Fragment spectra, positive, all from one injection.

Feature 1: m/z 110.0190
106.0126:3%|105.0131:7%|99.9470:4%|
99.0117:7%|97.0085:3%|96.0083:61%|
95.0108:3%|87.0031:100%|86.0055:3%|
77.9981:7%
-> Probably not a sample metabolite as such: magnesium adduct ion, MgC2H7O2Na+. Observed at 10.2 min.

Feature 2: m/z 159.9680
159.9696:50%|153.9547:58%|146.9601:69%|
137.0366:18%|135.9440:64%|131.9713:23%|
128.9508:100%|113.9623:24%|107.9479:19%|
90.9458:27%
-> Reads as inorganic or metal-containing ion. Observed at 10.3 min.

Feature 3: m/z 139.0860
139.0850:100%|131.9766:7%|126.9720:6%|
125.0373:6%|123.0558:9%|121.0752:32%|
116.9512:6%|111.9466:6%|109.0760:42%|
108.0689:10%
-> Best ion formula, uncertain: C7H11N2O+. Observed at 10.3 min.
Peak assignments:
109.0760 = C6H9N2+ (loss of CH2O)
121.0752 = C7H9N2+ (loss of H2O)
123.0558 = C6H7N2O+ (loss of CH4)
139.0850 = C7H11N2O+ (precursor)
Possible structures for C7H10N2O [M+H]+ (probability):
5-(oxolan-3-yl)-1H-imidazole, c1ncc(C2CCOC2)[nH]1, p=0.14
2-(6-methylpyrazin-2-yl)ethanol, Cc1cncc(CCO)n1, p=0.05
(2,5-dimethylpyrimidin-4-yl)methanol, Cc1ncc(C)c(CO)n1, p=0.04
other, p=0.77

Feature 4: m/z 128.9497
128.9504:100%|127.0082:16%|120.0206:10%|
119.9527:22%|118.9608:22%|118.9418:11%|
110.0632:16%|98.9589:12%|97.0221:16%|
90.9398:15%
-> Best ion formula, uncertain: C2H3Cl2O2+. This scan alone may not settle the call. Some main peaks are unassigned, so the spectrum may be mixed. Observed at 10.3 min.

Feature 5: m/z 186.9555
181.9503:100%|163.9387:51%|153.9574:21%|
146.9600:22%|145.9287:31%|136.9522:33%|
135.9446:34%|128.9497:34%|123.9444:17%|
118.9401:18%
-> Reads as inorganic or metal-containing ion. Observed at 10.3 min.

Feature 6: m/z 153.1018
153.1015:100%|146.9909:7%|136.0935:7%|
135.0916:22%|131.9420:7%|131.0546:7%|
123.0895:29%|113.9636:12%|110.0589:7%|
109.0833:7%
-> Best ion formula, uncertain: C8H13N2O+. Observed at 10.3 min.

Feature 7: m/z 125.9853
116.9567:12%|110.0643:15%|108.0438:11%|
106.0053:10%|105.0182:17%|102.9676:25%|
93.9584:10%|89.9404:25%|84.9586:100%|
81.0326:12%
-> Probably not a sample metabolite as such: calcium adduct ion, CaC3H4NO2+. This scan alone may not settle the call. Observed at 10.3 min.

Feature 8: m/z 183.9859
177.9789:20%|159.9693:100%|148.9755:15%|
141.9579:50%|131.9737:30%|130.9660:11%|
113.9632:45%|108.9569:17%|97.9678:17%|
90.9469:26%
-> Reads as inorganic or metal-containing ion. Observed at 10.4 min.

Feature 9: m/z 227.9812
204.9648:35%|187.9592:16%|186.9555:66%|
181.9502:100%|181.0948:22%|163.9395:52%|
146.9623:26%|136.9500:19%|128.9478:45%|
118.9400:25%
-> Reads as inorganic or metal-containing ion. This scan alone may not settle the call. Observed at 10.4 min.

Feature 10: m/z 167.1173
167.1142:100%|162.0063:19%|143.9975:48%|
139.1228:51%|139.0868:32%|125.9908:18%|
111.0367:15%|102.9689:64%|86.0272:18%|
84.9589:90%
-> Fragments with one fitting formula: 139.1228 C8H15N2+. No formula scored well. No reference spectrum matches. Observed at 10.4 min.

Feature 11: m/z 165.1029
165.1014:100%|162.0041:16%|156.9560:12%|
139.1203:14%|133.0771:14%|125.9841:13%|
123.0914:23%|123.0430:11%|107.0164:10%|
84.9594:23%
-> Best ion formula, uncertain: C9H13N2O+. This scan alone may not settle the call. Observed at 10.6 min.

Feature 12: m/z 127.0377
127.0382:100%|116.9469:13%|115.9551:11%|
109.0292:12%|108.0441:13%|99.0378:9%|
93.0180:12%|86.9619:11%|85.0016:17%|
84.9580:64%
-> Best ion formula, uncertain: C6H7O3+. This scan alone may not settle the call. Observed at 10.6 min.

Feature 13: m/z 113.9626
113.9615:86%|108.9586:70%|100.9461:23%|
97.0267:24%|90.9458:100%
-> Probably not a sample metabolite as such: iron adduct ion, FeC2H4NO+. This scan alone may not settle the call. Observed at 10.7 min.

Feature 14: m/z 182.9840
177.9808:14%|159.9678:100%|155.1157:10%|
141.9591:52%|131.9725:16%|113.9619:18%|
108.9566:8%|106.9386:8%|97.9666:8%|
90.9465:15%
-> Reads as inorganic or metal-containing ion. Observed at 10.7 min.

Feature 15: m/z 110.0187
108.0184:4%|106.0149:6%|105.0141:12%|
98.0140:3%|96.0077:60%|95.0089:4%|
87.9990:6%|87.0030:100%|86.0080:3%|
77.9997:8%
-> Probably not a sample metabolite as such: magnesium adduct ion, MgC2H7O2Na+. Observed at 10.7 min.

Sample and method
Species: Escherichia coli
Acquired on: maXis 4G
Study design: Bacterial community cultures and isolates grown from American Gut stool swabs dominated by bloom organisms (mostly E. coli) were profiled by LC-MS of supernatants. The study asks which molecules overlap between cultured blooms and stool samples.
Extract: solid-phase extraction, methanol eluate
Medium: tryptic soy broth
Material: culture supernatant
Dataset: AMG Bloom Attack
Tags: bacteria, cultures, bloom
